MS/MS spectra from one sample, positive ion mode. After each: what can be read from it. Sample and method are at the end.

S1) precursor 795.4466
85.0286=29% C4H5O2+;95.0856=42% C7H11+;109.1015=32% C8H13+;135.1170=34% C10H15+;141.0184=100% C6H5O4+;149.1328=36% C11H17+;189.1646=26% C14H21+;201.1635=41% C15H21+;203.1802=26% C15H23+;219.1749=29% C15H23O+;245.1901=30% C17H25O+;262.0569=27%;421.3472=49% C30H45O+;439.3573=73% C30H47O2+
Call: C42H67O14+; most likely C42H66O14 as [M+H]+. No structure assigned. Retention 4.6 min.
Chance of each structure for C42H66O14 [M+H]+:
  CC1(C)CC(=O)C2(C)CCC3(C)C(=CCC4C5(C)CCC(OC6OC(C(=O)O)C(O)C(O)C6OC6OC(CO)C(O)C(O)C6O)C(C)(CO)C5CCC43C)C2C1, p=0.14
  other, p=0.86

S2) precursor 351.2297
67.0547=36% C5H7+;69.0703=20% C5H9+;81.0702=88% C6H9+;95.0857=100% C7H11+;97.1014=19% C7H13+;107.0857=19% C8H11+;109.1014=58% C8H13+;121.1015=29% C9H13+;123.1169=31% C9H15+;135.1167=19% C10H15+;147.1168=20% C11H15+;161.1331=21% C12H17+;261.2216=20%;279.2316=44%
Call: Best ion formula, uncertain: C24H31O2+. Possibly formed in the source. Retention 4.7 min.

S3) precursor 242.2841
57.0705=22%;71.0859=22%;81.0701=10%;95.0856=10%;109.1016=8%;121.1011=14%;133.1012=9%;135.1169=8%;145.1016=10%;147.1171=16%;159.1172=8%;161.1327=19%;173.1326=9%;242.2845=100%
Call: Ion formula C16H36N+; adduct and structure open. Retention 4.7 min.

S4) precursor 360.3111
67.0548=21% C5H7+;81.0702=56% C6H9+;83.0859=19% C6H11+;95.0857=51% C7H11+;105.0338=36% C7H5O+;109.1012=43% C8H13+;123.1172=24% C9H15+;147.1171=15% C11H15+;161.1332=22% C12H17+;163.0756=100%;261.2215=26% C18H29O+ (C2H13NO3 lost);279.2316=75% C18H31O2+ (C2H11NO2 lost);280.2358=24%;297.2430=25% C18H33O3+ (C2H9NO lost)
Call: C20H42NO4+; most likely C20H38O4 as [M+NH4]+. No structure assigned. Retention 4.7 min.

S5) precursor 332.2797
67.0547=34% C5H7+;81.0702=67% C6H9+;95.0857=65% C7H11+;109.1014=47% C8H13+;121.1013=21% C9H13+;123.1170=32% C9H15+;147.1171=14% C11H15+;149.0600=100%;161.1328=14% C12H17+;173.1175=19% C9H17O3+;261.2215=26% C18H29O+ (H9NO3 lost);279.2317=68% C18H31O2+ (2 H2O + NH3 lost);280.2350=15%;297.2421=19% C18H33O3+ (H2O + NH3 lost)
Call: C18H38NO4+; most likely C18H34O4 as [M+NH4]+. No structure assigned. Retention 4.7 min.

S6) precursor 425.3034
75.0267=52%;81.0702=40% C6H9+;95.0857=57% C7H11+;107.0857=35% C8H11+;119.0857=37% C9H11+;133.1014=35% C10H13+;151.0756=58% C9H11O2+;161.1328=56% C12H17+;163.1485=97% C12H19+;173.1329=32% C13H17+;175.1484=100% C13H19+;189.1641=81% C14H21+;230.1577=87%;380.2260=65%
Call: C28H41O3+; most likely C28H40O3 as [M+H]+. No structure assigned. Retention 4.7 min.

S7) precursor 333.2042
81.0702=4%;95.0859=4%;105.0337=11% C7H5O+;109.1013=3%;149.0601=100% C9H9O2+;150.0634=15%;279.2320=4%;333.2039=49% precursor
Call: C18H30NaO4+; most likely C18H30O4 as [M+Na]+. No structure assigned. A better scan would help confirm this. Retention 4.7 min.

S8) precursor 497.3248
81.0703=30% C6H9+;95.0859=37% C7H11+;97.1013=15% C7H13+;104.1072=16%;109.1014=18% C8H13+;119.0860=14% C9H11+;121.1013=14% C9H13+;123.0439=17% C7H7O2+;123.1167=14% C9H15+;133.1013=14% C10H13+;301.2383=17% C17H33O4+;413.2674=93%;435.2502=49%;497.3277=100% precursor
Call: C29H46NaO5+; most likely C29H46O5 as [M+Na]+. No structure assigned. A better scan would help confirm this. Retention 4.7 min.

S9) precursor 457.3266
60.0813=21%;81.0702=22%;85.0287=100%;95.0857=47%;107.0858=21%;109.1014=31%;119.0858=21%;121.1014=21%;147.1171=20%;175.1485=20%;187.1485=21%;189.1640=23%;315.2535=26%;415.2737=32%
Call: Small ions: 147.1171 C11H15+, 121.1014 C9H13+, 119.0858 C9H11+, 109.1014 C8H13+, 107.0858 C8H11+, 95.0857 C7H11+, 85.0287 C4H5O2+, 81.0702 C6H9+, 60.0813 C3H10N+. Commonly read as 85.0287 (the acylcarnitine marker), though other structures fit. No confident formula. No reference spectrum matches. Retention 4.7 min.

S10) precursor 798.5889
145.1015=13% C11H13+;149.1328=5% C11H17+;215.1800=5% C16H23+;309.2575=56% C23H33+;310.2608=11%;319.2426=4% C24H31+;337.2526=16% C24H33O+;338.2564=4%;355.2639=47% C24H35O2+;356.2671=10%;373.2745=72% C24H37O3+;374.2776=16%;391.2850=100% C24H39O4+;392.2882=21%
Call: [2M+NH4]+ of C24H38O4; probably 12-Ketolithocholic acid, CC(CCC(=O)O)C1CCC2C3CCC4CC(O)CCC4(C)C3CC(=O)C12C or a near isomer. Class: Steroids and steroid derivatives. This ion alone may not settle the call. Retention 4.7 min.

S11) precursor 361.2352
57.0705=1% C4H9+;69.0703=1% C5H9+;81.0702=1% C6H9+;83.0857=1% C6H11+;95.0856=1% C7H11+;105.0336=5% C7H5O+;106.0370=1%;132.0447=2%;135.1170=1%;163.0757=14% C10H11O2+;164.0792=2%;297.1229=1%;298.2740=1%;361.2357=100% precursor
Call: Best ion formula, uncertain: C20H34NaO4+. Retention 4.8 min.

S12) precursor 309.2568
81.0702=8% C6H9+;95.0856=8% C7H11+;109.1014=6% C8H13+;113.0599=16%;145.1014=49% C11H13+;147.1169=10% C11H15+;149.1326=17% C11H17+;199.1486=7% C15H19+;201.1640=8% C15H21+;213.1636=8% C16H21+ (C7H12 lost);215.1805=9% C16H23+ (C7H10 lost);227.1795=7% C17H23+ (C6H10 lost);291.1958=9%;309.2576=100% precursor
Call: Best ion formula, uncertain: C23H33+. Possibly formed in the source. Retention 4.8 min.

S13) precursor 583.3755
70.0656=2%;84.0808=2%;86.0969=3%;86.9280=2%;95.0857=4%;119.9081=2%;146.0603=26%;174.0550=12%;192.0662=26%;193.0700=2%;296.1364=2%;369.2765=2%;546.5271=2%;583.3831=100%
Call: Small ions: 95.0857 C7H11+, 86.0969 C5H12N+, 84.0808 C5H10N+, 70.0656 C4H8N+. Formula candidates: C34H51N2O6+ (79% of fragment height). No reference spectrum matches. Retention 4.8 min.

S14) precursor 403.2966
67.0547=25% C5H7+;72.0812=19% C4H10N+;81.0702=26% C6H9+;114.0915=54% C6H12NO+;131.1181=37% C6H15N2O+;147.0807=28% C10H11O+;163.0756=20% C10H11O2+;175.0757=25% C11H11O2+;245.1897=16% C17H25O+;273.1848=23% C18H25O2+;344.2586=22% C22H34NO2+ (C2H5NO lost);351.2325=18%;369.2423=41%;403.2952=100% precursor
Call: Best ion formula, uncertain: C24H39N2O3+. Retention 4.8 min.

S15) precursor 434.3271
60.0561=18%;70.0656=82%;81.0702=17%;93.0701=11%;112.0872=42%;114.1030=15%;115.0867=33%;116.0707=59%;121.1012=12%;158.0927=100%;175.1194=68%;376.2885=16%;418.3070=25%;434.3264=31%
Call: Ion formula C26H44NO4+; adduct and structure open. A better scan would help confirm this. Retention 4.8 min.

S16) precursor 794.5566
145.1016=3%;147.1170=10% C11H15+;307.2403=3%;325.2528=46% C23H33O+;326.2560=9%;335.2376=4% C24H31O+;353.2484=14% C24H33O2+;354.2516=3%;371.2589=100% C24H35O3+;372.2622=22%;389.2693=77% C24H37O4+;390.2728=17%;406.2960=16% C24H40NO4+;407.2983=4%
Call: C48H76NO8+; most likely C24H36O4 as [2M+NH4]+. No structure assigned. Class: Steroids and steroid derivatives. This ion alone may not settle the call. Retention 4.8 min.

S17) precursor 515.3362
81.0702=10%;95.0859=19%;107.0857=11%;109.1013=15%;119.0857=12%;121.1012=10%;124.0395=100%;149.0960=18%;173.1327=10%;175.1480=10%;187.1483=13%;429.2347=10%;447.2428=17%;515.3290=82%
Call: Small ions: 173.1327 C13H17+, 121.1012 C9H13+, 119.0857 C9H11+, 109.1013 C8H13+, 107.0857 C8H11+, 95.0859 C7H11+, 81.0702 C6H9+. No confident formula. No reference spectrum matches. Retention 4.8 min.

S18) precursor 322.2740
62.0606=100% C2H8NO+;67.0547=6% C5H7+;69.0704=4%;81.0702=12% C6H9+;93.0701=7% C7H9+;95.0856=12% C7H11+;107.0856=7% C8H11+;109.1013=6% C8H13+;121.1014=7% C9H13+;135.1170=5% C10H15+;149.1328=4%;243.2114=5% C18H27+ (C2H9NO2 lost);261.2211=6% C18H29O+ (C2H7NO lost);322.2744=11% precursor
Call: A weak lead: NAE 18:3, C20H35NO2, [M+H]+. Retention 4.9 min.

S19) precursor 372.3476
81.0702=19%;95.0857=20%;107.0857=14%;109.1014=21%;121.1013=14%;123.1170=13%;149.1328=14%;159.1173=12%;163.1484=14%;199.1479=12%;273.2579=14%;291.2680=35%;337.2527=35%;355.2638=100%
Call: Small ions: 163.1484 C12H19+, 159.1173 C12H15+, 149.1328 C11H17+, 123.1170 C9H15+, 121.1013 C9H13+, 109.1014 C8H13+, 107.0857 C8H11+, 95.0857 C7H11+, 81.0702 C6H9+. No confident formula. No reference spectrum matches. Retention 4.9 min.

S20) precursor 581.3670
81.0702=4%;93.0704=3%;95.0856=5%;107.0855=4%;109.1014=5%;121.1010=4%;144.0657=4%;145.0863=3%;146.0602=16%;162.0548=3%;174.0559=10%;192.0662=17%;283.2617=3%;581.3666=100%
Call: Small ions: 144.0657 C6H10NO3+, 121.1010 C9H13+, 109.1014 C8H13+, 107.0855 C8H11+, 95.0856 C7H11+, 93.0704 C7H9+, 81.0702 C6H9+. No confident formula. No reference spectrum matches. Retention 4.9 min.

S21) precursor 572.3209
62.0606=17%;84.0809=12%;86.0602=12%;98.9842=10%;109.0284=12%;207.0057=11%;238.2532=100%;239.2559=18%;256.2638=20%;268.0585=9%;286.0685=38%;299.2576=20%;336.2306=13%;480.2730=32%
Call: Formula candidates: C25H51NO11P+ (91% of fragment height). Under C25H51NO11P+: fragment formulas: 480.2730 C22H43NO8P+, 336.2306 C16H35NO4P+, 299.2576 C18H35O3+, 286.0685 C8H17NO8P+, 268.0585 C8H15NO7P+, 256.2638 C16H34NO+, 238.2532 C16H32N+, 207.0057 C6H8O6P+, 109.0284 C6H5O2+, 98.9842 H4O4P+, 86.0602 C4H8NO+, 84.0809 C5H10N+, 62.0606 C2H8NO+. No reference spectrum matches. Retention 4.9 min.

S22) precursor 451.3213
81.0701=21% C6H9+;95.0858=29% C7H11+;109.1014=27% C8H13+;121.1011=19% C9H13+;133.1011=16% C10H13+;140.0684=100%;159.1166=20% C12H15+;173.1325=18% C13H17+;189.1638=30% C14H21+;201.1642=23% C15H21+;215.1811=18% C16H23+;280.2634=35%;311.2576=21% C19H35O3+;451.3214=24% precursor
Call: Ion formula C30H43O3+; adduct and structure open. Retention 4.9 min.

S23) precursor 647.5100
67.0547=18% C5H7+;81.0701=34% C6H9+;95.0857=36% C7H11+;109.1013=25% C8H13+;121.1013=12% C9H13+;123.1169=17% C9H15+;135.1170=10% C10H15+;161.1326=9% C12H17+;243.2110=11% C18H27+;261.2213=26% C18H29O+;279.2317=100% C18H31O2+;280.2351=17%;297.2421=51% C18H33O3+;298.2455=9%
Call: Best ion formula, uncertain: C36H71O9+. This ion alone may not settle the call. Retention 4.9 min.

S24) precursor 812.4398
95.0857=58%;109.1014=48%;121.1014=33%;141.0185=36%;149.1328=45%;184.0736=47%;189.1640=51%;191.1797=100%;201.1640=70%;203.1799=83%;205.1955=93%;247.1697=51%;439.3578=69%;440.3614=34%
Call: Small ions: 149.1328 C11H17+, 121.1014 C9H13+, 109.1014 C8H13+, 95.0857 C7H11+. No confident formula. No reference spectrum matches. Retention 4.9 min.

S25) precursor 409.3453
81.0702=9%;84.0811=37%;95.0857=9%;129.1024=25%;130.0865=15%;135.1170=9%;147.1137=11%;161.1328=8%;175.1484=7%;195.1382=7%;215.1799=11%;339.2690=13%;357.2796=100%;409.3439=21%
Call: Best ion formula, uncertain: C24H45N2O3+. Retention 4.9 min.

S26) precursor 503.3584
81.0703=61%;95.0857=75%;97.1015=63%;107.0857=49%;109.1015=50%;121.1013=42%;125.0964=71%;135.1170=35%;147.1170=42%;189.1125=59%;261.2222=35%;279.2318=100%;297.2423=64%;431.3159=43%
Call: Small ions: 147.1170 C11H15+, 135.1170 C10H15+, 121.1013 C9H13+, 109.1015 C8H13+, 107.0857 C8H11+, 97.1015 C7H13+, 95.0857 C7H11+, 81.0703 C6H9+. No confident formula. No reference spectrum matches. Retention 4.9 min.

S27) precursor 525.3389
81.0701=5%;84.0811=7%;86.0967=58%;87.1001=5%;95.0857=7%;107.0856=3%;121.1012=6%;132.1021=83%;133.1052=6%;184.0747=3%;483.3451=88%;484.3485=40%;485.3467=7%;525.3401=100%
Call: Small ions: 121.1012 C9H13+, 95.0857 C7H11+, 86.0967 C5H12N+, 84.0811 C5H10N+, 81.0701 C6H9+. No confident formula. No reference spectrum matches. Retention 4.9 min.

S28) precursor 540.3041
71.0496=11% C4H7O+;81.0702=6% C6H9+;86.0967=19% C5H12N+;104.1072=100% C5H14NO+;145.0862=84% C7H13O3+;146.0895=9%;146.9819=17% C2H5NaO4P+;148.0486=23%;155.0110=12%;281.0786=11%;415.2836=9%;481.2331=27% C23H39NaO7P+ (C3H9N lost);482.2354=6%;540.2982=6%
Call: C26H48NNaO7P+; most likely C26H48NO7P as [M+Na]+. No structure assigned. Class: Glycerophospholipids. Retention 4.9 min.

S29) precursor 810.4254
95.0857=11% C7H11+;109.1013=8% C8H13+;149.1327=8% C11H17+;189.1639=9% C14H21+;191.1796=16% C14H23+;201.1641=14% C15H21+;203.1798=13% C15H23+;205.1954=17% C15H25+;247.1695=7% C16H23O2+;415.2824=57% C26H39O4+;416.2858=100%;417.2888=68% C25H39NO4+•;418.2914=10%;439.3575=11% C30H47O2+
Call: Best ion formula, uncertain: C41H64NO15+. Retention 5.0 min.

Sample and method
Species: Mus musculus
Acquired on: QExactive
Time: 1 week
Strain: DBA/2J
Material: feces
Data set: Mouse Paroxetine administration
